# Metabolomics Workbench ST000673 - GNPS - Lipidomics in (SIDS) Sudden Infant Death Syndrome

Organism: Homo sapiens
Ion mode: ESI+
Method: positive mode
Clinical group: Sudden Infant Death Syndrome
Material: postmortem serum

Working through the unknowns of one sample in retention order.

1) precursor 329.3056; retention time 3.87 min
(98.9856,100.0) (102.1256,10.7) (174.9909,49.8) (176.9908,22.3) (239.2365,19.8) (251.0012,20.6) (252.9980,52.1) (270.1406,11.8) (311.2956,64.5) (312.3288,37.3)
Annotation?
C20H41O3+; most likely C20H40O3 as [M+H]+. No structure assigned.

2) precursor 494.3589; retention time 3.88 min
(102.1291,1.9) (322.3461,23.9)(C22H44N+) (340.3568,13.3)(C22H46NO+) (420.3234,3.0)(C22H47NO4P+ (loss of C3H6O2)) (435.1679,1.7) (459.3907,1.1) (476.3515,13.5)(C25H51NO5P+ (loss of H2O)) (477.2105,1.9) (477.4207,1.5) (494.3600,100.0)(C25H53NO6P+ (precursor))
What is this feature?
Probably LPE O-20:1, C25H52NO6P, as [M+H]+. Confidence 0.89.

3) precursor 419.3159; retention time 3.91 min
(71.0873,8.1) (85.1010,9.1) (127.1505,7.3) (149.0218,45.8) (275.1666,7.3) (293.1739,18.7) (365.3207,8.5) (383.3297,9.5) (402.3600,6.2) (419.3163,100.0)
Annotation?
Composition C26H43O4+; not identified further. This scan alone may not settle the call.

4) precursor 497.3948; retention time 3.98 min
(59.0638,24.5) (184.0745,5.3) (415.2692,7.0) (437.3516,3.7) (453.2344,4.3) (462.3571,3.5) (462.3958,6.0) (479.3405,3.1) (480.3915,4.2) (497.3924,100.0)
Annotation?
Neutral losses: H2O + NH3 to 462.3571.

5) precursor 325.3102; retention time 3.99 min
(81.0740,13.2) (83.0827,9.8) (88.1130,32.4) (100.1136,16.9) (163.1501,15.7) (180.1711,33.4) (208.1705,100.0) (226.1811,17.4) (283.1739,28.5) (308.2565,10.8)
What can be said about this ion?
Composition C21H41O2+; not identified further. This ion alone may not settle the call.

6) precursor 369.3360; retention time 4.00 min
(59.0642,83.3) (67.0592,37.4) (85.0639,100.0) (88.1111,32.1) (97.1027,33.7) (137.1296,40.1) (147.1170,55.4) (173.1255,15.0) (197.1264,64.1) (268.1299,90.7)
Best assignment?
Low-mass fragments fit 147.1170 C11H15+, 88.1111 C5H14N+.

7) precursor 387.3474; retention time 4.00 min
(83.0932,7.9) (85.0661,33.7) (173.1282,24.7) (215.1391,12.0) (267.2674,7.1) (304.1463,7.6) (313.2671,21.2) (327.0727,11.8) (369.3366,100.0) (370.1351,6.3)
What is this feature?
C23H47O4+; most likely C23H46O4 as [M+H]+. No structure assigned.

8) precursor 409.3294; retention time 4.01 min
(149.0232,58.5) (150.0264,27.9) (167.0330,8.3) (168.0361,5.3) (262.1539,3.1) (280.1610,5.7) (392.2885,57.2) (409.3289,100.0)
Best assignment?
Composition C23H46NaO4+; not identified further. This ion alone may not settle the call.

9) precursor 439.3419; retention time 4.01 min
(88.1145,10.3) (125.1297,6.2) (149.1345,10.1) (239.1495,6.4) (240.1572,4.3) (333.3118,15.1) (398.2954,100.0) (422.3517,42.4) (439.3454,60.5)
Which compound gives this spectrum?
Tentative composition C26H47O5+. This scan alone may not settle the call.

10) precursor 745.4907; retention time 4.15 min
(163.1115,4.9)(C11H15O+) (219.1743,100.0)(C15H23O+) (728.4608,17.4)(C44H62N3O6+ (loss of NH3)) (745.4880,91.1)(C44H65N4O6+ (precursor))
Identity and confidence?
Tentatively CC(C)(C)c1cc(Cn2c(=O)n(Cc3cc(C(C)(C)C)c(O)c(C(C)(C)C)c3)c(=O)n(Cc3cc(C(C)(C)C)c(O)c(C(C)(C)C)c3)c2=O)ccc1O (C44H61N3O6, [M+NH4]+). Confidence 0.67.
Structure candidates for C44H61N3O6 [M+NH4]+, most likely first: CC(C)(C)c1cc(Cn2c(=O)n(Cc3cc(C(C)(C)C)c(O)c(C(C)(C)C)c3)c(=O)n(Cc3cc(C(C)(C)C)c(O)c(C(C)(C)C)c3)c2=O)ccc1O (67%); something else (33%)

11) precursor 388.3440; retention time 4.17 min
(101.0601,10.1)(C5H9O2+) (111.0435,19.8)(C6H7O2+) (129.0543,59.3)(C6H9O3+) (147.0645,18.4)(C6H11O4+) (241.1799,14.9) (259.1889,22.4) (371.2266,5.2) (371.3142,100.0)(C22H43O4+ (loss of NH3)) (388.3434,20.9)(C22H46NO4+ (precursor))
Annotation?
Likely Di(2-ethylhexyl) adipate, CCCCC(CC)COC(=O)CCCCC(=O)OCC(CC)CCCC (C22H42O4, [M+NH4]+). Confidence 0.85.
Structure candidates for C22H42O4 [M+NH4]+, most likely first: Di(2-ethylhexyl) adipate, CCCCC(CC)COC(=O)CCCCC(=O)OCC(CC)CCCC (85%); Dioctyl adipate, CCCCCCCCOC(=O)CCCCC(=O)OCCCCCCCC (7%); something else (8%)

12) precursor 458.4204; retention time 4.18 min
(88.0780,8.5) (88.1132,94.0)(C5H14N+) (346.9392,9.7) (391.3553,10.3)(C26H47O2+ (loss of CH9NO2)) (398.2832,9.8) (398.2953,16.7) (417.2880,9.4) (423.3244,16.2) (423.3871,10.7) (458.4180,100.0)(C27H56NO4+ (precursor))
What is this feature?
Tentative composition C27H56NO4+. Confidence 0.54.

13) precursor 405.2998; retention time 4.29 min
(57.0728,8.8) (71.0881,12.8) (85.1007,3.7)(C6H13+) (113.1314,3.4) (127.1472,5.1)(C9H19+) (149.0240,49.7)(C8H5O3+) (261.1490,11.3)(C16H21O3+) (275.1667,8.9) (293.1710,5.8) (405.3008,100.0)(C25H41O4+ (precursor))
Identity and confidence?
C25H41O4+; most likely C25H40O4 as [M+H]+. No structure assigned. This scan alone may not settle the call. Confidence 0.72.
Structure candidates for C25H40O4 [M+H]+, most likely first: 2-(15-methylhexadecoxycarbonyl)benzoic acid, CC(C)CCCCCCCCCCCCCCOC(=O)c1ccccc1C(=O)O (8%); 2-(14-methylhexadecoxycarbonyl)benzoic acid, CCC(C)CCCCCCCCCCCCCOC(=O)c1ccccc1C(=O)O (7%); CC(C)CCCCCCOC(=O)c1ccccc1C(=O)OCCCCCC(C)C (3%); CCCCCCCCCOC(=O)c1ccccc1C(=O)OC(C)CCCC(C)C (3%); something else (79%)

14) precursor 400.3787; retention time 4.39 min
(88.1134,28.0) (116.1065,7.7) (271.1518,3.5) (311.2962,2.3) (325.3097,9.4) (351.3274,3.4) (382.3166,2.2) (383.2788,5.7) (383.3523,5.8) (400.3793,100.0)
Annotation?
C24H50NO3+; most likely C24H49NO3 as [M+H]+. No structure assigned.

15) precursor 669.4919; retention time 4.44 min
(486.4272,17.4)(C30H57NNaO2+) (610.4202,25.6)(C32H62NNaO6P+ (loss of C3H9N)) (669.4909,100.0)(C35H71N2NaO6P+ (precursor))
What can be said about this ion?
A weak lead: SM 30:1;O2, C35H71N2O6P, [M+Na]+. Confidence 0.54.

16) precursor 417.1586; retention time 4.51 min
(147.1168,7.5)(C11H15+) (215.1427,4.8)(C15H19O+) (223.0514,6.6)(C11H12O3P+) (229.0015,7.9)(C5H11O6P2+) (271.2060,5.0) (279.1137,8.7) (305.0327,5.3)(C11H15O6P2+) (335.1770,12.8)(C19H28O3P+ (loss of H3O3P)) (361.0962,12.9)(C15H23O6P2+ (loss of C4H8)) (417.1583,100.0)(C19H31O6P2+ (precursor))
Best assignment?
C19H31O6P2+; most likely C19H30O6P2 as [M+H]+. No structure assigned. Confidence 0.87.
Structure candidates for C19H30O6P2 [M+H]+, most likely first: CC(C)(C)c1ccc(OP2OCC3(COP(O)OC3)CO2)c(C(C)(C)C)c1 (49%); something else (51%)

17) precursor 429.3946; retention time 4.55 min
(67.0571,5.8) (109.1019,57.8)(C8H13+) (127.1124,10.9)(C8H15O+) (267.2669,5.3)(C18H35O+) (393.3721,43.8)(C26H49O2+ (loss of 2 H2O)) (411.3801,100.0)
What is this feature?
C26H53O4+; most likely C26H52O4 as [M+H]+. No structure assigned. Confidence 1.00.

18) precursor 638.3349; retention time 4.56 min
(335.1773,4.9) (453.1225,6.3)(C21H27O7P2+) (509.1851,22.3)(C25H35O7P2+) (565.2479,18.0)(C29H43O7P2+ (loss of C4H11N)) (621.3091,100.0)(C33H51O7P2+ (loss of NH3)) (638.3369,18.3)(C33H54NO7P2+ (precursor))
What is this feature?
Tentative composition C33H54NO7P2+. Confidence 0.59.
Structure candidates for C33H50O7P2 [M+NH4]+, most likely first: CC(C)(C)c1ccc(OP2OCC3(CO2)COP(=O)(Oc2ccc(C(C)(C)C)cc2C(C)(C)C)OC3)c(C(C)(C)C)c1 (34%); something else (66%)

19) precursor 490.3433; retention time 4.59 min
(100.1132,4.1) (249.0687,6.7) (305.1297,14.1)(C17H22O3P+) (361.1931,58.4)(C21H30O3P+) (417.2542,37.7)(C25H38O3P+ (loss of C4H11N)) (473.3190,100.0)(C29H46O3P+ (loss of NH3)) (490.3419,5.1)(C29H49NO3P+ (precursor))
Identity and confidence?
Tentative composition C29H49NO3P+. Confidence 0.64.
Structure candidates for C29H45O3P [M+NH4]+, most likely first: bis(2,4-ditert-butylphenyl) methyl phosphite, COP(Oc1ccc(C(C)(C)C)cc1C(C)(C)C)Oc1ccc(C(C)(C)C)cc1C(C)(C)C (30%); CC(C)(C)c1ccc(OP(C)(=O)Oc2ccc(C(C)(C)C)cc2C(C)(C)C)c(C(C)(C)C)c1 (11%); something else (59%)

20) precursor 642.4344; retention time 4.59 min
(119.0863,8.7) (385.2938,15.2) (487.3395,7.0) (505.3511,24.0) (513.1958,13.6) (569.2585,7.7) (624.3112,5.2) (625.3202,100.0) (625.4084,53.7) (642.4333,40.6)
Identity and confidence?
Neutral losses: NH3 to 625.4084. Low-mass fragments fit 119.0863 C9H11+.

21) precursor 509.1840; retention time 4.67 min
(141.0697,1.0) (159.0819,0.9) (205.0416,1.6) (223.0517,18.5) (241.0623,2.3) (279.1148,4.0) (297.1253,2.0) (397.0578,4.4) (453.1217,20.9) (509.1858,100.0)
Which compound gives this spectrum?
Likely metal adduct ion. Confidence 0.66.

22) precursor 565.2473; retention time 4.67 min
(223.0520,15.3)(C11H12O3P+) (271.2058,4.5)(C19H27O+) (279.1145,10.7)(C15H20O3P+) (335.1777,6.0) (397.0605,4.1)(C17H19O7P2+) (453.1224,19.7)(C21H27O7P2+) (509.1853,68.3)(C25H35O7P2+ (loss of C4H8)) (565.2469,100.0)(C29H43O7P2+ (precursor))
Which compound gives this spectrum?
Tentative composition C29H43O7P2+. Confidence 0.58.

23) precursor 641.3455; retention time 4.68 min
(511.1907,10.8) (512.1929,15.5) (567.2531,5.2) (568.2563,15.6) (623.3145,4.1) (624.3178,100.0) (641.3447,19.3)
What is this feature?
Neutral losses: NH3 to 624.3178. Tentative formulas, best first: C39H46N4NaO3+ (89% of fragment height).

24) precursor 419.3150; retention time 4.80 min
(57.0738,6.2) (71.0879,16.8) (85.1028,12.2) (127.1486,14.4)(C9H19+) (149.0238,72.0)(C8H5O3+) (167.0337,3.1)(C8H7O4+) (275.1648,20.7)(C17H23O3+) (293.1748,8.8)(C17H25O4+) (419.3168,100.0)(C26H43O4+ (precursor))
Identity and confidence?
Likely Diisononyl phthalate, CC(C)CCCCCCOC(=O)c1ccccc1C(=O)OCCCCCCC(C)C or a close isomer (C26H42O4, [M+H]+). Confidence 0.76.
Structure candidates for C26H42O4 [M+H]+, most likely first: Diisononyl phthalate, CC(C)CCCCCCOC(=O)c1ccccc1C(=O)OCCCCCCC(C)C (76%); Bis(3,5,5-trimethylhexyl) phthalate, CC(CCOC(=O)c1ccccc1C(=O)OCCC(C)CC(C)(C)C)CC(C)(C)C (8%); something else (16%)

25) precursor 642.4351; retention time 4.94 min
(105.0716,10.8) (385.2957,6.1)(C22H41O5+) (505.3484,8.3) (625.4081,100.0)(C38H57O7+ (loss of NH3)) (642.4365,63.2)(C38H60NO7+ (precursor))
Identity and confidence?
Tentative composition C38H60NO7+. Confidence 0.51.
Structure candidates for C38H56O7 [M+NH4]+, most likely first: CCCCCCCCCCCCCCCC(=O)OCC(O)C1OC(c2ccc(C)cc2)OC2COC(c3ccc(C)cc3)OC21 (in silico) (10%); something else (90%)

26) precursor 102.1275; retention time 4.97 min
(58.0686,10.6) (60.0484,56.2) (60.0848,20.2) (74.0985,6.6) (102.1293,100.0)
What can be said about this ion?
Tentative composition C6H16N+.

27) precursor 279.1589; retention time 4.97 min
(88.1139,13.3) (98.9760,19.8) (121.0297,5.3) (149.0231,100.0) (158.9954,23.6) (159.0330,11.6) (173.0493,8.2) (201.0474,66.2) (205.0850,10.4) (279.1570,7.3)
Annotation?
Reads as calcium adduct ion (CaC10H27N2O4+). Confidence 0.73.

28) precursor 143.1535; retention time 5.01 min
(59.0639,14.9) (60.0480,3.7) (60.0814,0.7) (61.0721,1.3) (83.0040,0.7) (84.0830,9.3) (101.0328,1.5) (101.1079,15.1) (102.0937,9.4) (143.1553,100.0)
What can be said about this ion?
Neutral losses: C3H6 to 101.1079. Low-mass fragments fit 101.1079 C5H13N2+.

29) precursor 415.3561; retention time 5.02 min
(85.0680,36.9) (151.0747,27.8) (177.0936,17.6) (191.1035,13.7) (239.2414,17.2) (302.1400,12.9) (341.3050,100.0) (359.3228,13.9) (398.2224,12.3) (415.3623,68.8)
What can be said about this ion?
Composition C28H47O2+; not identified further. This scan alone may not settle the call.

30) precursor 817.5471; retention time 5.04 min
(163.1125,6.8)(C11H15O+) (219.1746,11.6)(C15H23O+) (470.2271,3.5)(C25H32N3O6+) (576.2686,22.2)(C32H38N3O7+) (632.3329,34.3)(C36H46N3O7+) (688.3947,76.9)(C40H54N3O7+) (744.4581,18.5)(C44H62N3O7+ (loss of C4H11N)) (800.5201,5.6)(C48H70N3O7+ (loss of NH3)) (817.5443,100.0)(C48H73N4O7+ (precursor))
Annotation?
Tentative composition C48H73N4O7+. This scan alone may not settle the call. Confidence 0.71.

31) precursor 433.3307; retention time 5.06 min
(57.0736,5.0) (71.0873,12.5) (85.1036,10.3) (127.1485,5.2)(C9H19+) (141.1648,6.6)(C10H21+) (149.0232,33.0)(C8H5O3+) (275.1627,9.1)(C17H23O3+) (289.1793,6.9)(C18H25O3+) (307.1908,2.8)(C18H27O4+) (433.3306,100.0)(C27H45O4+ (precursor))
Identity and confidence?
C27H45O4+; most likely C27H44O4 as [M+H]+. No structure assigned. Likely class: Benzene and substituted derivatives. This scan alone may not settle the call. Confidence 0.91.
Structure candidates for C27H44O4 [M+H]+, most likely first: 2-O-decyl 1-O-nonyl benzene-1,2-dicarboxylate, CCCCCCCCCCOC(=O)c1ccccc1C(=O)OCCCCCCCCC (13%); something else (87%)

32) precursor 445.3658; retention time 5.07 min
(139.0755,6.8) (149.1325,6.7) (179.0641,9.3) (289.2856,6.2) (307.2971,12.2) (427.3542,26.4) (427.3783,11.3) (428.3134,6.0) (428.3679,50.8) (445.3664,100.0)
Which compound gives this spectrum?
Tentative composition C29H49O3+.

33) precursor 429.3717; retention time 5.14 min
(137.0947,4.6) (165.0908,100.0)(C10H13O2+) (205.1179,5.6) (383.3345,5.0) (429.3740,76.7)(C29H49O2+ (precursor))
Which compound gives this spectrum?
Tentative composition C29H49O2+. This spectrum alone may not be enough to confirm it. Confidence 0.73.
Structure candidates for C29H48O2 [M+H]+, most likely first: CCC(CCC(C)C1CCC2C3C(=O)C=C4CC(O)CCC4(C)C3CCC12C)C(C)C (22%); Stigmastane-3,6-dione, CCC(CCC(C)C1CCC2C3CC(=O)C4CC(=O)CCC4(C)C3CCC12C)C(C)C (3%); CCC(CCC(C)C1CCC2C3C(C=O)=C4CC(O)CCC4(C)C3CCC12C)C(C)C (3%); something else (72%)

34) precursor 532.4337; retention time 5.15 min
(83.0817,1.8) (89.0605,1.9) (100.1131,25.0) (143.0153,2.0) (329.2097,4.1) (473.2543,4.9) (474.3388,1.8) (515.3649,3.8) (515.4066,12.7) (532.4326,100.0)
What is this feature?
Neutral losses: NH3 to 515.4066. Low-mass fragments fit 100.1131 C6H14N+, 89.0605 C4H9O2+.
